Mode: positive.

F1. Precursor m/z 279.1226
81.0342   20.8% C5H5O+; 81.0713   10.9%; 83.0498   17.9% C5H7O+; 84.0819   7.3%; 91.0547   34.2% C7H7+; 95.0871   11.0%
99.0451   4.5% C5H7O2+; 105.0701   23.2% C8H9+; 107.0864   7.6% C8H11+; 111.0456   17.7%; 117.0701   26.6% C9H9+; 123.0814   7.1% C8H11O+
129.0547   35.0% C6H9O3+; 133.0665   100.0%; 134.0694   9.3%; 135.1178   4.8% C10H15+; 149.0232   56.2% C8H5O3+; 155.0870   4.8%
191.0877   14.2%; 218.1107   4.7%; 233.1363   43.7%; 234.1393   15.9%
Result: Composition C15H19O5+; not identified further. Elutes at 4.6 min.

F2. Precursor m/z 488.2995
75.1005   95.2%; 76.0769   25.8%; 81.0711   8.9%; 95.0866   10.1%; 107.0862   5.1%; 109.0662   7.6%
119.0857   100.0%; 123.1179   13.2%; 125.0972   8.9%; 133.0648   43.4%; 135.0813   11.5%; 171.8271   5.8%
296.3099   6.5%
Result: Low-mass fragments fit 135.0813 C9H11O+, 119.0857 C9H11+, 107.0862 C8H11+. Elutes at 4.9 min.

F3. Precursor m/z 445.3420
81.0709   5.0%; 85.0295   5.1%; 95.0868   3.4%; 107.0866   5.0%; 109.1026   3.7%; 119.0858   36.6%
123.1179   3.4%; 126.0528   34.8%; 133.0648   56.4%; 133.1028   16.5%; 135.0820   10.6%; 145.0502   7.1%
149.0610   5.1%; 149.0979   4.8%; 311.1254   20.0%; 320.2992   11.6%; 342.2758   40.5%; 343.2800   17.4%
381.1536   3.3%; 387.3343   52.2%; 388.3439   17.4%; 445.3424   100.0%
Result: Best ion formula, uncertain: C27H45N2O3+. Elutes at 5.1 min.

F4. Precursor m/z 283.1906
81.0705   28.1% C6H9+; 83.0861   23.3% C6H11+; 89.0608   6.9%; 95.0860   29.2% C7H11+; 97.0660   6.4% C6H9O+; 97.1027   14.5%
107.0870   12.9%; 109.1015   34.9% C8H13+; 121.1027   12.9%; 123.1182   11.9%; 133.0662   6.5%; 134.0696   6.4%
135.0821   11.1%; 135.1186   13.1%; 137.0977   11.1%; 139.0769   16.3%; 149.1324   20.7% C11H17+; 151.1501   15.5%
195.1379   100.0% C12H19O2+ loss of C4H8O2; 196.1440   14.0%; 240.2333   24.9%; 265.2207   16.6%
Result: Best ion formula, uncertain: C16H27O4+. Another ion of the same compound would help confirm this. Elutes at 5.2 min.

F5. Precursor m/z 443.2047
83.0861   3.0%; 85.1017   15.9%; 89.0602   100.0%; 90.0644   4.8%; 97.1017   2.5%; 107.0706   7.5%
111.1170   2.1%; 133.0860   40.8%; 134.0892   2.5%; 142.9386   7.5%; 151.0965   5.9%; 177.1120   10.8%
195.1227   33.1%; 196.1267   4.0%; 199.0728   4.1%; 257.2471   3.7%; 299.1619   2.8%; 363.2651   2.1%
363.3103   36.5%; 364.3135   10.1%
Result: Low-mass fragments fit 133.0860 C6H13O3+, 107.0706 C4H11O3+, 89.0602 C4H9O2+, 85.1017 C6H13+. Elutes at 5.4 min.

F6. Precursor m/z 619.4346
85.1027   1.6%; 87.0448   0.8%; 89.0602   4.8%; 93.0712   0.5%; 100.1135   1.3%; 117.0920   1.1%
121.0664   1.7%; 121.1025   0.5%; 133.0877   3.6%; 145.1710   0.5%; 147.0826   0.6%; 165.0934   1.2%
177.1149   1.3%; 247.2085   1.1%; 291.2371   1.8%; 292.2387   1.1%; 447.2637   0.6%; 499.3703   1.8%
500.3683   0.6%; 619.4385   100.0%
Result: Low-mass fragments fit 89.0602 C4H9O2+, 87.0448 C4H7O2+. Elutes at 5.6 min.

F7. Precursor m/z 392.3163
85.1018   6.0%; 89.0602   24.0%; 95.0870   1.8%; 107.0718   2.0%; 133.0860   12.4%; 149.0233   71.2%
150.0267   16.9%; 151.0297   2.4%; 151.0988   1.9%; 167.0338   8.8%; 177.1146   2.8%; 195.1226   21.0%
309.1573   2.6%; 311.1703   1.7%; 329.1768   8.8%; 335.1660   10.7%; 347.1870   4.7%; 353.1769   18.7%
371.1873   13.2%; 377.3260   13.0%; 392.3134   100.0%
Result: Low-mass fragments fit 133.0860 C6H13O3+, 89.0602 C4H9O2+, 85.1018 C6H13+. Elutes at 5.6 min.

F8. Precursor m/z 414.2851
101.0611   4.4%; 107.0507   7.9%; 107.0869   3.5%; 119.0857   100.0% C9H11+; 120.0890   7.7%; 133.0648   8.2% C9H9O+
135.0821   4.4%; 149.0597   8.2% C9H9O2+; 163.1118   5.3% C11H15O+; 219.1739   6.6% C15H23O+; 267.0960   2.7%; 267.1224   47.8%
268.1259   9.7%; 285.1331   29.6% C14H21O6+; 286.1414   3.8%; 323.1852   12.1%; 341.1957   9.9% C18H29O6+ loss of C4H11N
Result: [M+NH4]+ of C22H36O6; best candidate, uncertain: CC(C)(C)c1cc(CCC(=O)OCC(CO)(CO)CO)cc(C(C)(C)C)c1O. Elutes at 4.7 min.
Candidates for C22H36O6 [M+NH4]+, with the chance of each: CC(C)(C)c1cc(CCC(=O)OCC(CO)(CO)CO)cc(C(C)(C)C)c1O: 0.64; something else: 0.36

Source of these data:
Organism: Homo sapiens
MS platform: Q Exactive
Preparation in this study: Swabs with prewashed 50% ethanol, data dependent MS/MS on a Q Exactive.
Material: skin or object surface swab
Extract: 50% ethanol swab
Data set: MS Group 4 Person 4.1 through 4.4
Repository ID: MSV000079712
